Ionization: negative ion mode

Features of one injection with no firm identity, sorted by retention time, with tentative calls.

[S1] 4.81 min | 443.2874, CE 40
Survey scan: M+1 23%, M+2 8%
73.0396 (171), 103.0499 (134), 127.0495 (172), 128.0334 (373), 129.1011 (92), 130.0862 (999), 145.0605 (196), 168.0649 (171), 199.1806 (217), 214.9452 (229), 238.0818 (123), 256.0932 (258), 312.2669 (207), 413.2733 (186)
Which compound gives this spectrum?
Precursor loses CH2O to 413.2733. Fragments with one fitting formula: 103.0499 C3H7N2O2-, 73.0396 C2H5N2O-.

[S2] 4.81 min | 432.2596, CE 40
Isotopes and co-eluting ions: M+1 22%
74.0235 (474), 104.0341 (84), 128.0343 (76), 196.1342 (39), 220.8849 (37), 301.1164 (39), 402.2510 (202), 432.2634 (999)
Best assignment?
Fragments with one fitting formula: 128.0343 C5H6NO3-, 104.0341 C3H6NO3-, 74.0235 C2H4NO2-. Commonly read as 74.0235 (glycinate), though other structures fit.

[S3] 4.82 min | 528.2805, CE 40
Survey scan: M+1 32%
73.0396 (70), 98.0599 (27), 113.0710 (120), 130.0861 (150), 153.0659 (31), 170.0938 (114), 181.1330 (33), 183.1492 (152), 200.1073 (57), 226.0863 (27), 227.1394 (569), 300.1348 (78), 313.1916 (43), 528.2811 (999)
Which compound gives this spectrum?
[M-H]- of C27H39N5O6; a weak lead is CCC(C)C(NC(=O)C1CCCN1C(=O)C(Cc1ccccc1)NC(=O)C1CCCN1C(=O)CN)C(=O)O or something close to it.
Fragment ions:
73.0396 C2H5N2O-
98.0599 C5H8NO-
113.0710 C5H9N2O-
130.0861 C6H12NO2-
153.0659 C7H9N2O2-
181.1330 C10H17N2O-
183.1492 C10H19N2O-
200.1073 C13H14NO-
226.0863 C14H12NO2-
227.1394 C11H19N2O3-
528.2811 C27H38N5O6- (precursor)
Structure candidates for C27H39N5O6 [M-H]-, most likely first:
CC(C)CC(NC(=O)C1CCCN1C(=O)C(Cc1ccccc1)NC(=O)C1CCCN1C(=O)CN)C(=O)O 16%
CCC(C)C(NC(=O)C1CCCN1C(=O)C(Cc1ccccc1)NC(=O)C1CCCN1C(=O)CN)C(=O)O 8%
other 76%

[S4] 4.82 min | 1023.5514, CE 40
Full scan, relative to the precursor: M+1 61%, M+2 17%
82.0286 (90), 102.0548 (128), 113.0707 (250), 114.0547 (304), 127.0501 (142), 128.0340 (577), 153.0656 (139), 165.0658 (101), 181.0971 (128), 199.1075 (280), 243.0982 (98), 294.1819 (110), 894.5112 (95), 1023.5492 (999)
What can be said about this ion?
Fragments with one fitting formula: 128.0340 C5H6NO3-, 114.0547 C5H8NO2-, 113.0707 C5H9N2O-, 102.0548 C4H8NO2-.

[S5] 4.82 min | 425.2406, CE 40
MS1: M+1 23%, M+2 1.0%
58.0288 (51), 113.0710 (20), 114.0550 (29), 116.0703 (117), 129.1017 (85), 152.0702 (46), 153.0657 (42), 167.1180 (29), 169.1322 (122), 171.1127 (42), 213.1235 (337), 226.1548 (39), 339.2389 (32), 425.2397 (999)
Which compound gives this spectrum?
Fragments with one fitting formula: 116.0703 C5H10NO2-, 114.0550 C5H8NO2-, 113.0710 C5H9N2O-, 58.0288 C2H4NO-. Formula candidates: C20H33N4O6- 0.25.

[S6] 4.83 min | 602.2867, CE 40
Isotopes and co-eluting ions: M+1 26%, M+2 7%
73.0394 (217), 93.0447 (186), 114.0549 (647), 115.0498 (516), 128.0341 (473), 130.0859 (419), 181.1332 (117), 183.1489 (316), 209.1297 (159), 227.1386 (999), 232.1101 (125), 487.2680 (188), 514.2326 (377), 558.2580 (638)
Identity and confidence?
Fragments with one fitting formula: 128.0341 C5H6NO3-, 115.0498 C4H7N2O2-, 114.0549 C5H8NO2-, 73.0394 C2H5N2O-.

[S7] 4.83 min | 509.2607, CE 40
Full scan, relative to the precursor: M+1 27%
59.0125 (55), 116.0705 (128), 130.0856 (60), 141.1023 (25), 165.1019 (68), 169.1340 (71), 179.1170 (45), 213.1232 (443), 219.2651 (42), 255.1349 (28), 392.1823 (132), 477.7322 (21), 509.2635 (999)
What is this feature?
Fragments with one fitting formula: 116.0705 C5H10NO2-, 59.0125 C2H3O2-. Formula candidates: C24H37N4O8- 0.09.

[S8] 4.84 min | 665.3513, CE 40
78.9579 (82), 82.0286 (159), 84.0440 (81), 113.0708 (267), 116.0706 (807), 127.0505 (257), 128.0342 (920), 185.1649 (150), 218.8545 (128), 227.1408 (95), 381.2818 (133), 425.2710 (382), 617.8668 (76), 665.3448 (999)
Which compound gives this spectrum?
Fragments with one fitting formula: 128.0342 C5H6NO3-, 116.0706 C5H10NO2-, 113.0708 C5H9N2O-.

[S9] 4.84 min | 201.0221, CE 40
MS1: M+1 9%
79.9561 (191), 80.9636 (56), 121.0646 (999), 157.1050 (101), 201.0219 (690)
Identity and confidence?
Ion C8H9O4S-, likely [M-H]- of C8H10O4S; structure open.
Fragment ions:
80.9636 HO3S-
121.0646 C8H9O- loss of SO3
201.0219 C8H9O4S- (precursor)
Structure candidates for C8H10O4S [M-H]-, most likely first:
4-ethylphenyl hydrogen sulfate, CCc1ccc(OS(=O)(=O)O)cc1 19%
3-ethylphenyl sulfate, CCc1cccc(OS(=O)(=O)O)c1 5%
2,5-dimethylphenyl hydrogen sulfate, Cc1ccc(C)c(OS(=O)(=O)O)c1 3%
other 73%

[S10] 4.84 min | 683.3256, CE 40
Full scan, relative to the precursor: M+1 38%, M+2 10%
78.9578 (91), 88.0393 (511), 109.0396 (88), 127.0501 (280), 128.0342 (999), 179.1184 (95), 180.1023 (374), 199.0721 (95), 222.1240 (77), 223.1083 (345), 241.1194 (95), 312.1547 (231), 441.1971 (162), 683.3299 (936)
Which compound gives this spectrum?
Fragments with one fitting formula: 128.0342 C5H6NO3-, 88.0393 C3H6NO2-.

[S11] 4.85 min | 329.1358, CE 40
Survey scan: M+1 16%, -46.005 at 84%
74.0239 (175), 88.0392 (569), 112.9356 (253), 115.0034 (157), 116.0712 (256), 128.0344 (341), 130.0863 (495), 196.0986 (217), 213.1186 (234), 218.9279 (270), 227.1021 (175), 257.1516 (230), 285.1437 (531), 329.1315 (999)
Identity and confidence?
Ion formula probably C14H21N2O7-. A better scan would help confirm this.
Fragment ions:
74.0239 C2H4NO2-
88.0392 C3H6NO2-
115.0034 C4H3O4-
116.0712 C5H10NO2-
128.0344 C5H6NO3-
130.0863 C6H12NO2-
227.1021 C10H15N2O4-
285.1437 C13H21N2O5- loss of CO2
329.1315 C14H21N2O7- (precursor)

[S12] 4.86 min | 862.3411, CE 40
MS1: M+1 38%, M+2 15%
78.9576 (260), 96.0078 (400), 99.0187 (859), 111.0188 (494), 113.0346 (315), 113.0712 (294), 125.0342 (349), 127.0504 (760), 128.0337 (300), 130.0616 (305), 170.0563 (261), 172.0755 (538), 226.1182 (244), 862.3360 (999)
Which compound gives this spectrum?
Fragments with one fitting formula: 113.0712 C5H9N2O-.

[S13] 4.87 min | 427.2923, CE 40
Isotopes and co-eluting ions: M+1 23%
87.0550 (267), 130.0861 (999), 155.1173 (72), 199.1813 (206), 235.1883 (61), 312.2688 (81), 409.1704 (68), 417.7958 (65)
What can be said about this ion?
Fragments with one fitting formula: 87.0550 C3H7N2O-. Formula candidates: C21H39N4O5- 0.19; C26H39N2O3- 0.09.

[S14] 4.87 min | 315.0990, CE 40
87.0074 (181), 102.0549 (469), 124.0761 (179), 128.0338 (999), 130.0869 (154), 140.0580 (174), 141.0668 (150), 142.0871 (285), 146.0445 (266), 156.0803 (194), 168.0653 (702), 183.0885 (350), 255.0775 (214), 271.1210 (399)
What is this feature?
Fragments with one fitting formula: 156.0803 C11H10N-, 142.0871 C7H12NO2-, 102.0549 C4H8NO2-, 87.0074 C3H3O3-. Formula candidates: C16H15N2O5- 0.42. The spectrum may be mixed.

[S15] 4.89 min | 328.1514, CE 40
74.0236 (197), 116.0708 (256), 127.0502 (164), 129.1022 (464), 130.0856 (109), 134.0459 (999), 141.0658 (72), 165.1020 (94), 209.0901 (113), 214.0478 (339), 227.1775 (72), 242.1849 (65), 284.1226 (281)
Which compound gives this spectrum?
Ion formula probably C14H22N3O6-. This spectrum alone may not be enough to confirm it. The spectrum may be mixed.
Fragment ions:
74.0236 C2H4NO2-
116.0708 C5H10NO2-
127.0502 C5H7N2O2-
129.1022 C6H13N2O-
130.0856 C6H12NO2-
134.0459 C4H8NO4-
141.0658 C6H9N2O2-
165.1020 C9H13N2O-
209.0901 C10H13N2O3-
214.0478 C12H8NO3-
284.1226 C12H18N3O5- loss of C2H4O

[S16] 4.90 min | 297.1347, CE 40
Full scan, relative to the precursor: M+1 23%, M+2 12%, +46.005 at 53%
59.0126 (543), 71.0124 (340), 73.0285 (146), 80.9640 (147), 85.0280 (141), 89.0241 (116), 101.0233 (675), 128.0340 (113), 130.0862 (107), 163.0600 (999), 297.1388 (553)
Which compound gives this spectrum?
Formula candidates: C16H17N4O2- 0.65. The first would be C16H18N4O2 as [M-H]-. Under C16H17N4O2-: fragments: 163.0600 C7H7N4O-, 130.0862 C6H12NO2-, 85.0280 C4H5O2-, 73.0285 C3H5O2-, 71.0124 C3H3O2-, 59.0126 C2H3O2-.

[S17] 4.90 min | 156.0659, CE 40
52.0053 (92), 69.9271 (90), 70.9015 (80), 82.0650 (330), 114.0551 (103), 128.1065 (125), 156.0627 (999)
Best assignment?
Precursor loses C2H2O to 114.0551, C2H2O3 to 82.0650. Fragments with one fitting formula: 114.0551 C5H8NO2-. The spectrum may be mixed.

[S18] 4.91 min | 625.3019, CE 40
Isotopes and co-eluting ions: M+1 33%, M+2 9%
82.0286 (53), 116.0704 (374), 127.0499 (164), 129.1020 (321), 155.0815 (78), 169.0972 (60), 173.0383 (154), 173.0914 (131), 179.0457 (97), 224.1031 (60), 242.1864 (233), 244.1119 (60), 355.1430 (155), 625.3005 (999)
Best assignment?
Fragments with one fitting formula: 116.0704 C5H10NO2-.

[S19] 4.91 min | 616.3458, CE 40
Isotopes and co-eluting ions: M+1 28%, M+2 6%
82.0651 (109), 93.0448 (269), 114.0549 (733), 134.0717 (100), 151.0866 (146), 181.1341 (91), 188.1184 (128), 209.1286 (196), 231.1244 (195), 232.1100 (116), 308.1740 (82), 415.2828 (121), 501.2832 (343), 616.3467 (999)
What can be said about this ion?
Fragments with one fitting formula: 114.0549 C5H8NO2-.

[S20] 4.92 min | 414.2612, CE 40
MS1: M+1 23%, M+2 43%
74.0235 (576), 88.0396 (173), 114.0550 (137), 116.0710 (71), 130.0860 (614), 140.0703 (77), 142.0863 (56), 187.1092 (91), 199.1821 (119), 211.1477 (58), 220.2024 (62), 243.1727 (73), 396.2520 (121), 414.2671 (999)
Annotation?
Fragments with one fitting formula: 116.0710 C5H10NO2-, 114.0550 C5H8NO2-, 88.0396 C3H6NO2-, 74.0235 C2H4NO2-. Commonly read as 74.0235 (glycinate), though other structures fit. Formula candidates: C20H36N3O6- 0.34.

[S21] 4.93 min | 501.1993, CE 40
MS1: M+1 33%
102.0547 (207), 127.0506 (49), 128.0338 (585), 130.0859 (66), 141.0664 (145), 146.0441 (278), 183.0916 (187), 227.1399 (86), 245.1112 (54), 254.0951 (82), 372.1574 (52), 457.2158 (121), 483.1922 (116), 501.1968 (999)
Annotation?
Fragments with one fitting formula: 102.0547 C4H8NO2-. Formula candidates: C29H29N2O6- 0.11.

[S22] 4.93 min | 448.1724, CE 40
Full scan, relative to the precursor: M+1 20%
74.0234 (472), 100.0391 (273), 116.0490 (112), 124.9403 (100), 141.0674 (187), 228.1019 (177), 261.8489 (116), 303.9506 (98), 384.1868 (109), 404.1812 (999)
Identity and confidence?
Precursor loses CO2 to 404.1812. Fragments with one fitting formula: 74.0234 C2H4NO2-. Commonly read as 74.0234 (glycinate), though other structures fit.

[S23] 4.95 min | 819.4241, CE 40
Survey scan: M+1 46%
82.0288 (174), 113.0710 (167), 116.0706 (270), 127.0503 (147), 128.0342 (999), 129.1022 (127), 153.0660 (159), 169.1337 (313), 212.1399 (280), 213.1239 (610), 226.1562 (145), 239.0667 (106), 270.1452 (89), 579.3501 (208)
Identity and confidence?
Ion C38H59N8O12-, likely [M-H]- of C38H60N8O12; structure open.
Fragment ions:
82.0288 C4H4NO-
113.0710 C5H9N2O-
116.0706 C5H10NO2-
127.0503 C5H7N2O2-
128.0342 C5H6NO3-
129.1022 C6H13N2O-
153.0660 C7H9N2O2-
169.1337 C9H17N2O-
213.1239 C10H17N2O3-

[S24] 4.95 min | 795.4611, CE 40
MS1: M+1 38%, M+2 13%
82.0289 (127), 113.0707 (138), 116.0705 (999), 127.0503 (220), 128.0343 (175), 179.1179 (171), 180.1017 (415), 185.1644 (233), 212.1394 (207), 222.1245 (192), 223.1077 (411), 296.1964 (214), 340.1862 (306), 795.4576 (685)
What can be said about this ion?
Fragments with one fitting formula: 128.0343 C5H6NO3-, 116.0705 C5H10NO2-, 113.0707 C5H9N2O-, 82.0289 C4H4NO-.

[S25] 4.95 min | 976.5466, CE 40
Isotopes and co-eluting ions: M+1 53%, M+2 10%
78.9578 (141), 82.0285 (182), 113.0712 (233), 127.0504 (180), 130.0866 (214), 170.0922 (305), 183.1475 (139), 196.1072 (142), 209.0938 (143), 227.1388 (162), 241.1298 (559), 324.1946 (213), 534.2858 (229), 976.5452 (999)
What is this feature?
Fragments with one fitting formula: 113.0712 C5H9N2O-.

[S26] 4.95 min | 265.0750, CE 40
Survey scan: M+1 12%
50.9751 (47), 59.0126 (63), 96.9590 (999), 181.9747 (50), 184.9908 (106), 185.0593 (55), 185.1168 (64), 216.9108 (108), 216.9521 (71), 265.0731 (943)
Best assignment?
Fragments with one fitting formula: 59.0126 C2H3O2-. Formula candidates: C10H17O6S- 0.19.

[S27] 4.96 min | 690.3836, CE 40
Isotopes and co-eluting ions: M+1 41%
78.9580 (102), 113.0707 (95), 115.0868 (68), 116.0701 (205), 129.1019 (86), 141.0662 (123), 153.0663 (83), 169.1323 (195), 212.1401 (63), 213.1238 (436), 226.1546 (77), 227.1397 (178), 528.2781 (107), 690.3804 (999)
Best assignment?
Fragments with one fitting formula: 116.0701 C5H10NO2-, 115.0868 C5H11N2O-, 113.0707 C5H9N2O-.

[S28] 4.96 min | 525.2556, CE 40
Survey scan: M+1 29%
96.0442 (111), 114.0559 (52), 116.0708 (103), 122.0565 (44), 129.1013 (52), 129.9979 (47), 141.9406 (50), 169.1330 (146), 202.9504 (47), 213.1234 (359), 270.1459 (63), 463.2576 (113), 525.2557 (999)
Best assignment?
Fragments with one fitting formula: 116.0708 C5H10NO2-, 114.0559 C5H8NO2-.

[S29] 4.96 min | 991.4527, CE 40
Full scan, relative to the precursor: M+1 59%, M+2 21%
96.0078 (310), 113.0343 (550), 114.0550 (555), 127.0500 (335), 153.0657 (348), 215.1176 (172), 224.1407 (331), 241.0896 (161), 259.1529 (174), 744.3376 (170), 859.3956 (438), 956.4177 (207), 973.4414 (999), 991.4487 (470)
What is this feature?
Fragments with one fitting formula: 114.0550 C5H8NO2-.
